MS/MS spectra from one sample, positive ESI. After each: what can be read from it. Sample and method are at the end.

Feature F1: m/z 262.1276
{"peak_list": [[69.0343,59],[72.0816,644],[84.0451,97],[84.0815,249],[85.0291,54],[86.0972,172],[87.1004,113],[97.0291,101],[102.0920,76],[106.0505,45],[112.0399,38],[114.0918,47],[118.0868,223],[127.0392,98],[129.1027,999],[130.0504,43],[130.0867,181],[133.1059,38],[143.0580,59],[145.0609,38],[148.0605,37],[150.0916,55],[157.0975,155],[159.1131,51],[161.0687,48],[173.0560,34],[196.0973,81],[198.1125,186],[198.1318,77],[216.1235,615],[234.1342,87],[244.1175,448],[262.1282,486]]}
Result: Precursor loses H2O to 244.1175, CH2O2 + H2O to 198.1125. Fragments with one fitting formula: 159.1131 C7H15N2O2+, 157.0975 C7H13N2O2+, 150.0916 C9H12NO+, 130.0867 C6H12NO2+, 129.1027 C6H13N2O+, 127.0392 C6H7O3+, 118.0868 C5H12NO2+, 102.0920 C5H12NO+, 97.0291 C5H5O2+, 86.0972 C5H12N+, 85.0291 C4H5O2+, 84.0815 C5H10N+, 84.0451 C4H6NO+, 72.0816 C4H10N+. RT = 0.8 min

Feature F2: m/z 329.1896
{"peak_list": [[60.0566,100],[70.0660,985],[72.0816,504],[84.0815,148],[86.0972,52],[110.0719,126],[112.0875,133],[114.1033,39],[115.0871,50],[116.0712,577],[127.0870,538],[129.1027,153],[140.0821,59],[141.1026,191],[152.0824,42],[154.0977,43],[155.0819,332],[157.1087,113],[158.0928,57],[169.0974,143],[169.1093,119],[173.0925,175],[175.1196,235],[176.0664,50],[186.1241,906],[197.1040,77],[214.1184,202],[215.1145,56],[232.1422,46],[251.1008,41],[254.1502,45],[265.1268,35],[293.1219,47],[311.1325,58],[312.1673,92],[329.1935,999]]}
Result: Fragments with one fitting formula: 173.0925 C7H13N2O3+, 169.0974 C8H13N2O2+, 158.0928 C6H12N3O2+, 157.1087 C6H13N4O+, 155.0819 C7H11N2O2+, 141.1026 C7H13N2O+, 129.1027 C6H13N2O+, 127.0870 C6H11N2O+, 116.0712 C5H10NO2+, 115.0871 C5H11N2O+, 112.0875 C5H10N3+, 110.0719 C5H8N3+, 86.0972 C5H12N+, 84.0815 C5H10N+. RT = 0.7 min

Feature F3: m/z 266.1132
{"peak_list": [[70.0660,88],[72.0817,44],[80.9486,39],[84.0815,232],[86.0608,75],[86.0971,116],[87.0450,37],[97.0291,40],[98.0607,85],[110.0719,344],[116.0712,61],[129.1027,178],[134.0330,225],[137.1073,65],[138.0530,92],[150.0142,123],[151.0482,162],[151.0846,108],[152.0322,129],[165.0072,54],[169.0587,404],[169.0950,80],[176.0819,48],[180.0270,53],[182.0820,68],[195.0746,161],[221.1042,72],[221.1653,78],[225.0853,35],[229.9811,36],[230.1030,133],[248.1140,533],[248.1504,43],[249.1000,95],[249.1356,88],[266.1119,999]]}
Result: Ion formula probably C10H17N3NaO4+. Confidence 0.59. RT = 0.7 min.
Assigned peaks: 70.0660 C4H8N+; 72.0817 C4H10N+; 84.0815 C5H10N+; 86.0608 C4H8NO+; 86.0971 C5H12N+; 87.0450 C4H7O2+; 97.0291 C5H5O2+; 98.0607 C5H8NO+; 110.0719 C5H8N3+; 116.0712 C5H10NO2+; 129.1027 C6H13N2O+; 134.0330 C4H5N3NaO+; 137.1073 C8H13N2+; 138.0530 C5H9NNaO2+; 151.0482 C5H8N2NaO2+; 151.0846 C6H12N2NaO+; 152.0322 C5H7NNaO3+; 169.0587 C5H10N2NaO3+; 169.0950 C6H14N2NaO2+; 176.0819 C9H10N3O+; 180.0270 C6H7NNaO4+; 182.0820 C9H12NO3+; 195.0746 C7H12N2NaO3+; 225.0853 C8H14N2NaO4+; 266.1119 C10H17N3NaO4+ precursor

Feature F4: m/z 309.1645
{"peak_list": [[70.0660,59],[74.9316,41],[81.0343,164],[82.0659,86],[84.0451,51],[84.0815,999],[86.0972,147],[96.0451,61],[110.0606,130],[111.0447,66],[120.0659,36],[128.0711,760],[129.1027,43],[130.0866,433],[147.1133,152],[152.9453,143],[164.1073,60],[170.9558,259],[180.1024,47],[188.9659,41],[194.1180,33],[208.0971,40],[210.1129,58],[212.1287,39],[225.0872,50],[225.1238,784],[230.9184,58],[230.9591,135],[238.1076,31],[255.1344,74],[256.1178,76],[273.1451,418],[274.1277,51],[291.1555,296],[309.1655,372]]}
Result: Fragments with one fitting formula: 164.1073 C10H14NO+, 147.1133 C6H15N2O2+, 130.0866 C6H12NO2+, 128.0711 C6H10NO2+, 111.0447 C6H7O2+, 110.0606 C6H8NO+, 96.0451 C5H6NO+, 86.0972 C5H12N+, 84.0815 C5H10N+, 84.0451 C4H6NO+, 82.0659 C5H8N+, 81.0343 C5H5O+. RT = 0.8 min

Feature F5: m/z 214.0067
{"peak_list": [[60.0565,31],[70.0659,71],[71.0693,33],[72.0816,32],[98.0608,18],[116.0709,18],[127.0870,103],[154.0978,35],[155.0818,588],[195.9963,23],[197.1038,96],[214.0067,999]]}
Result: Not annotated. RT = 0.6 min

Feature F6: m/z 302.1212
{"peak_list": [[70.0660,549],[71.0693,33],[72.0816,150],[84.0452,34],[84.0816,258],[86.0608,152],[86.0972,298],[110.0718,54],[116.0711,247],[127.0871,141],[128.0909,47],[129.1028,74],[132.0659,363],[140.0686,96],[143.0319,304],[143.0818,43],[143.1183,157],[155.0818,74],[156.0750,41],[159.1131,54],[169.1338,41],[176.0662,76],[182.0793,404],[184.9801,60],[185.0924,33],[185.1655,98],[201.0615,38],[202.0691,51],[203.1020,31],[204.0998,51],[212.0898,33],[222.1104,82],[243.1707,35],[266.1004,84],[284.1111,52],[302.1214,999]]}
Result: Tentatively CC(C)C(NC(C=O)C(O)C(O)C(O)CO)C(=O)O or a related isomer (C11H21NO7, [M+Na]+). Confidence 0.58. RT = 0.7 min.
Ranked candidates for C11H21NO7 [M+Na]+: CC(C)C(NC(C=O)C(O)C(O)C(O)CO)C(=O)O 0.31; CC(C)C(NC1OC(CO)C(O)C(O)C1O)C(=O)O 0.04; other 0.65
Assigned peaks: 70.0660 C4H8N+; 72.0816 C4H10N+; 84.0452 C4H6NO+; 84.0816 C5H10N+; 86.0608 C4H8NO+; 86.0972 C5H12N+; 116.0711 C5H10NO2+; 132.0659 C5H10NO3+; 140.0686 C5H11NNaO2+; 143.0319 C4H8NaO4+; 182.0793 C7H13NNaO3+; 202.0691 C6H13NNaO5+; 212.0898 C8H15NNaO4+; 222.1104 C10H17NNaO3+; 284.1111 C11H19NNaO6+; 302.1214 C11H21NNaO7+ precursor

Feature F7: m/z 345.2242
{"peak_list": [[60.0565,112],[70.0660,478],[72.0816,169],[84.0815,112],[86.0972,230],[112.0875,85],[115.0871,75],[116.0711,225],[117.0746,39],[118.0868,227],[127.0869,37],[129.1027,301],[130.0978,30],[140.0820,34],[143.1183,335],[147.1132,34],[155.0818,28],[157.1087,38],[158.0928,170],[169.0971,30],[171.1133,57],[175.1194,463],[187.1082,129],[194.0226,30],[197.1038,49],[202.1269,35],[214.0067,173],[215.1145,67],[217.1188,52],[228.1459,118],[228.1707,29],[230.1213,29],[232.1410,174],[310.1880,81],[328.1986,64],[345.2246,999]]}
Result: Tentatively Gly-Ile-Arg, CCC(C)C(NC(=O)CN)C(=O)NC(CCCN=C(N)N)C(=O)O or a related isomer (C14H28N6O4, [M+H]+). Likely class: Polypeptides. Confidence 0.51. RT = 0.7 min.
Assigned peaks: 70.0660 C4H8N+; 72.0816 C4H10N+; 84.0815 C5H10N+; 86.0972 C5H12N+; 112.0875 C5H10N3+; 115.0871 C5H11N2O+; 116.0711 C5H10NO2+; 118.0868 C5H12NO2+; 127.0869 C6H11N2O+; 129.1027 C6H13N2O+; 130.0978 C5H12N3O+; 140.0820 C6H10N3O+; 143.1183 C7H15N2O+; 147.1132 C6H15N2O2+; 155.0818 C7H11N2O2+; 157.1087 C6H13N4O+; 158.0928 C6H12N3O2+; 169.0971 C8H13N2O2+; 171.1133 C8H15N2O2+; 175.1194 C6H15N4O2+; 187.1082 C8H15N2O3+; 197.1038 C8H13N4O2+; 215.1145 C8H15N4O3+; 217.1188 C9H17N2O4+; 228.1459 C9H18N5O2+; 228.1707 C11H22N3O2+; 232.1410 C8H18N5O3+; 310.1880 C14H24N5O3+; 328.1986 C14H26N5O4+; 345.2246 C14H29N6O4+ precursor

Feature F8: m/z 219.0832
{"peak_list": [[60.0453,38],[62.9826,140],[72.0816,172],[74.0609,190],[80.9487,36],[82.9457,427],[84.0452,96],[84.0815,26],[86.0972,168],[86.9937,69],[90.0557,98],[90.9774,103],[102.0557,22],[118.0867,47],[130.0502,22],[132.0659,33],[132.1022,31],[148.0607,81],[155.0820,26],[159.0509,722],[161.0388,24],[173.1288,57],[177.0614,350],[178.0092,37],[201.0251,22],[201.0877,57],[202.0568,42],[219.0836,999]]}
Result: Unassigned. RT = 0.6 min

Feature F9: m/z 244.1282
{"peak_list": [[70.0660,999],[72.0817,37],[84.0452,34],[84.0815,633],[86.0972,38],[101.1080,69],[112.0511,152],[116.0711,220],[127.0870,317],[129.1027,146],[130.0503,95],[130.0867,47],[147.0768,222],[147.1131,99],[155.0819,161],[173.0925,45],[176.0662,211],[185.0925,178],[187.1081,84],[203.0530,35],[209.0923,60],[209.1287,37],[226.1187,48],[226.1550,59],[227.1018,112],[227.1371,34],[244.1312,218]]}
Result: Precursor loses NH3 to 227.1018, C5H8 to 176.0662. Fragments with one fitting formula: 155.0819 C7H11N2O2+, 147.1131 C6H15N2O2+, 147.0768 C5H11N2O3+, 130.0503 C5H8NO3+, 129.1027 C6H13N2O+, 127.0870 C6H11N2O+, 116.0711 C5H10NO2+, 112.0511 C4H6N3O+, 101.1080 C5H13N2+, 84.0815 C5H10N+. RT = 0.7 min

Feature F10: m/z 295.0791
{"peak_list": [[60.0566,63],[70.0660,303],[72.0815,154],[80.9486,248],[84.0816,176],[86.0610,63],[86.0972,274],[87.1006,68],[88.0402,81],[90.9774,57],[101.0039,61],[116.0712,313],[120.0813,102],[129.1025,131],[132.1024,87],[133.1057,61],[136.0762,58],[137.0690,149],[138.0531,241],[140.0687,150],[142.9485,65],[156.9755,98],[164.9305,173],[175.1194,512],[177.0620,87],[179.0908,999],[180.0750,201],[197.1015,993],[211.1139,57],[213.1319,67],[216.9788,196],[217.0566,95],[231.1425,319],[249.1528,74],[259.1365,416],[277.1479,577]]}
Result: Ion formula probably C10H19N2O4S2+. This spectrum alone may not be enough to confirm it. RT = 0.6 min

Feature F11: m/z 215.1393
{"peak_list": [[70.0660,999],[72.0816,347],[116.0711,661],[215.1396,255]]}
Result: Likely Valylproline, CC(C)C(N)C(=O)N1CCCC1C(=O)O or a close isomer (C10H18N2O3, [M+H]+). Confidence 0.74. RT = 0.7 min.
Ranked candidates for C10H18N2O3 [M+H]+: Valylproline, CC(C)C(N)C(=O)N1CCCC1C(=O)O 0.74; other 0.26
Assigned peaks: 70.0660 C4H8N+; 72.0816 C4H10N+; 116.0711 C5H10NO2+; 215.1396 C10H19N2O3+ precursor

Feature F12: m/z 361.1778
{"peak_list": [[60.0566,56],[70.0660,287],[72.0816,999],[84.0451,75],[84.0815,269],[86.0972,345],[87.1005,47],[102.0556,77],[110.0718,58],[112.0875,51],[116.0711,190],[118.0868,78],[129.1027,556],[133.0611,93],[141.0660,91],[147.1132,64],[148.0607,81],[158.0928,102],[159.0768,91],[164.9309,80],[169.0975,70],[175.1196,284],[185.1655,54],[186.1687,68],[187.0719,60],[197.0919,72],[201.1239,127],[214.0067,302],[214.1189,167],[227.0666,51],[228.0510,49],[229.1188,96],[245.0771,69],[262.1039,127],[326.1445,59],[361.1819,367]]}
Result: Fragments with one fitting formula: 169.0975 C8H13N2O2+, 159.0768 C6H11N2O3+, 158.0928 C6H12N3O2+, 147.1132 C6H15N2O2+, 141.0660 C6H9N2O2+, 129.1027 C6H13N2O+, 118.0868 C5H12NO2+, 116.0711 C5H10NO2+, 112.0875 C5H10N3+, 110.0718 C5H8N3+, 102.0556 C4H8NO2+, 86.0972 C5H12N+, 84.0815 C5H10N+, 84.0451 C4H6NO+. RT = 0.7 min

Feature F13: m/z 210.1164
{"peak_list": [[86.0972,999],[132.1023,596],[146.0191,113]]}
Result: Candidate ion formulas, none certain: C8H20NO3S+ 0.66. Assuming C8H20NO3S+: main product ions: 132.1023 C6H14NO2+, 86.0972 C5H12N+. RT = 0.7 min

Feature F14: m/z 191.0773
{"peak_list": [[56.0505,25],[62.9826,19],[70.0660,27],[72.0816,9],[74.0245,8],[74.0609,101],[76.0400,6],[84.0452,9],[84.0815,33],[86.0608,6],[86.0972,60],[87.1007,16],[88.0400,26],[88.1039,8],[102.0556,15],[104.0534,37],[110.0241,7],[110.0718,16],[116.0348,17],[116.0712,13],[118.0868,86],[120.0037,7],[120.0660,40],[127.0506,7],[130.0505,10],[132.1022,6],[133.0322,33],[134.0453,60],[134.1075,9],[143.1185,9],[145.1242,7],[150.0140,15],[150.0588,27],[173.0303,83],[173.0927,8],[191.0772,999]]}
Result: Fragments with one fitting formula: 120.0660 C4H10NO3+, 116.0348 C4H6NO3+, 88.0400 C3H6NO2+, 76.0400 C2H6NO2+. RT = 0.7 min

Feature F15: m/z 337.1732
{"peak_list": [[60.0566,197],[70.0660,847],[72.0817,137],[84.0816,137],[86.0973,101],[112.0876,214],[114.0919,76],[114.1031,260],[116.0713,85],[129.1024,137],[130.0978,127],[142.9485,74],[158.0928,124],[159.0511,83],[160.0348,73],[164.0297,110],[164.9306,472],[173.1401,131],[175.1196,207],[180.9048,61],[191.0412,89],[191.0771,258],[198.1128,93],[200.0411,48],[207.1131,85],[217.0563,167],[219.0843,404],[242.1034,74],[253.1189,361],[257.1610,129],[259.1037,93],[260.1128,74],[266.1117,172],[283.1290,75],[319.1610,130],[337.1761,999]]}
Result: Precursor loses C6H10O5 to 175.1196. Fragments with one fitting formula: 173.1401 C7H17N4O+, 158.0928 C6H12N3O2+, 130.0978 C5H12N3O+, 129.1024 C6H13N2O+, 116.0713 C5H10NO2+, 114.1031 C5H12N3+, 114.0919 C6H12NO+, 112.0876 C5H10N3+, 86.0973 C5H12N+, 84.0816 C5H10N+. RT = 0.7 min

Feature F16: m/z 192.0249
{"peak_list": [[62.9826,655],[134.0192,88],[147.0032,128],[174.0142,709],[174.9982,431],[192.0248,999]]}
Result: Precursor loses NH3 to 174.9982, H2O to 174.0142, CH3NO to 147.0032, C5H7NO3 to 62.9826. RT = 0.6 min

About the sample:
Species: Bacteroides vulgatus
Mass spectrometer: Q Exactive
Preparation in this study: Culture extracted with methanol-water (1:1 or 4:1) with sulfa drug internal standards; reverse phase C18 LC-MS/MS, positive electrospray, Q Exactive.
This injection: strain: ATCC 8482; method: C18 reverse phase, positive ESI, Q Exactive; treatment: chemical mixture added; extract: methanol-water 1:1; time: 18 h
Project: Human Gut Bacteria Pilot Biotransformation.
